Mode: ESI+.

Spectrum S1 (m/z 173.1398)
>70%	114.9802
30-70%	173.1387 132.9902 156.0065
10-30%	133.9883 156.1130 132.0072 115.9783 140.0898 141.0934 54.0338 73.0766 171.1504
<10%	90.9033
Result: Mass differences fit NH3 to 156.1130. Small ions: 156.1130 C7H14N3O+, 73.0766 C3H9N2+, 54.0338 C3H4N+.
